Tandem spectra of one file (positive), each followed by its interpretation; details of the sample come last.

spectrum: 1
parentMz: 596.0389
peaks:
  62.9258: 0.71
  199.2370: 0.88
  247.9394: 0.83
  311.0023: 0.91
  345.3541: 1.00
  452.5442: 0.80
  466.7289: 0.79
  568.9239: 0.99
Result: Reads as inorganic or metal-containing ion. Estimated probability 0.65. RT 25.9 min. CE 55.

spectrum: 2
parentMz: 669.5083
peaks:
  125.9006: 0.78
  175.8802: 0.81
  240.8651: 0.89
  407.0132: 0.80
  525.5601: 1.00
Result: Reads as inorganic or metal-containing ion. Estimated probability 0.65. RT 26.0 min. CE 55.

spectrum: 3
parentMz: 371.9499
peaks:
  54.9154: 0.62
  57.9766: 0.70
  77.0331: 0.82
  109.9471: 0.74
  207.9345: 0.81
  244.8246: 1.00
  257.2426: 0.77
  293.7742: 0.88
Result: Reads as inorganic or metal-containing ion. Estimated probability 0.65. RT 26.2 min. CE 55.

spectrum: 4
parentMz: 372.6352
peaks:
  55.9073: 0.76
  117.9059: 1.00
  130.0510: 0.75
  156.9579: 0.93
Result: Reads as inorganic or metal-containing ion. Estimated probability 0.65. RT 26.5 min. CE 55.

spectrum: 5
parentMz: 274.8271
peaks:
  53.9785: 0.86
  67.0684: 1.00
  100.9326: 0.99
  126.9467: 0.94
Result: Reads as inorganic or metal-containing ion. Estimated probability 0.65. RT 26.6 min. CE 55.

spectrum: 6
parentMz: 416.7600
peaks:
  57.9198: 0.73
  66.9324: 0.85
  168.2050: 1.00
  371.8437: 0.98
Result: Reads as inorganic or metal-containing ion. Estimated probability 0.65. RT 27.2 min. CE 55.

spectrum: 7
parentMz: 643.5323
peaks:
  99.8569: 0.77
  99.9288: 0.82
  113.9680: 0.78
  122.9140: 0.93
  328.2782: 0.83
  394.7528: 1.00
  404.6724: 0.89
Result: Reads as inorganic or metal-containing ion. Estimated probability 0.65. RT 27.3 min. CE 55.

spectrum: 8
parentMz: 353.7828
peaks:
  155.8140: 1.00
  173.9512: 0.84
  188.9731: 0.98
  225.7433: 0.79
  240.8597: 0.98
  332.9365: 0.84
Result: Reads as inorganic or metal-containing ion. Estimated probability 0.65. RT 27.3 min. CE 55.

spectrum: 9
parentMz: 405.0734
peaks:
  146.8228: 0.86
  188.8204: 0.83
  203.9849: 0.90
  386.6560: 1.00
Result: Reads as inorganic or metal-containing ion. Estimated probability 0.65. RT 27.4 min. CE 55.

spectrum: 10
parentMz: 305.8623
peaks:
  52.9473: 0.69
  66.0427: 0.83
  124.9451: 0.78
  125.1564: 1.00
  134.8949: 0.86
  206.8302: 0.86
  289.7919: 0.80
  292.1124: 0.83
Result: Reads as inorganic or metal-containing ion. Estimated probability 0.65. RT 27.8 min. CE 55.

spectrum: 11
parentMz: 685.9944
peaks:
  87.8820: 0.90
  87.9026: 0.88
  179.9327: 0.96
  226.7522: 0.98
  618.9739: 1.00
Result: Reads as inorganic or metal-containing ion. Estimated probability 0.65. RT 28.0 min. CE 55.

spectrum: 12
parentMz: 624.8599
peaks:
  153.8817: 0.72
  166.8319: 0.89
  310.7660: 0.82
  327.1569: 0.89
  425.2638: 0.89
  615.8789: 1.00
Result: Reads as inorganic or metal-containing ion. Estimated probability 0.65. RT 28.2 min. CE 55.

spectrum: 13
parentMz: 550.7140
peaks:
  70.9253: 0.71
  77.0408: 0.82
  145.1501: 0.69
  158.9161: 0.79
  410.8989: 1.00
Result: Reads as inorganic or metal-containing ion. Estimated probability 0.65. RT 28.3 min. CE 55.

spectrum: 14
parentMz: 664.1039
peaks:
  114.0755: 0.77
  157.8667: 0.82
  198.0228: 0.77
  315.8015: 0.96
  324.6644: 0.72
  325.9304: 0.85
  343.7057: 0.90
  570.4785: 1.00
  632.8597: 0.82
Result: Reads as inorganic or metal-containing ion. Estimated probability 0.65. RT 28.4 min. CE 55.

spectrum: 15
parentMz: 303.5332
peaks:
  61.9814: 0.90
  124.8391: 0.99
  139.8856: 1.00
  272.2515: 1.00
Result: Reads as inorganic or metal-containing ion. Estimated probability 0.65. RT 28.5 min. CE 55.

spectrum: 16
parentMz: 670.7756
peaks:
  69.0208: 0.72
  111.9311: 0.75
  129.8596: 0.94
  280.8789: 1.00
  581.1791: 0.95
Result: Reads as inorganic or metal-containing ion. Estimated probability 0.65. RT 28.6 min. CE 55.

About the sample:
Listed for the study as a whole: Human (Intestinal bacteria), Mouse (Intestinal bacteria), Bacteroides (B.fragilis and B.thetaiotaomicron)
Acquired on: Thermo Q-Exactive HF
Study design: Stable isotope-resolved metabolomics of polyamine biosynthesis by gut microbes. Fecal microbes from healthy humans and mice, and single Bacteroides strains, were incubated anaerobically with 13C-labelled inulin. Human and mouse microbiomes are compared.
This injection: material: microbial cells; treatment: 13C-labelled inulin tracer; time: 24 h; method: Fmoc-derivatization-LC-HRMS; sample source: Human feces
Dataset: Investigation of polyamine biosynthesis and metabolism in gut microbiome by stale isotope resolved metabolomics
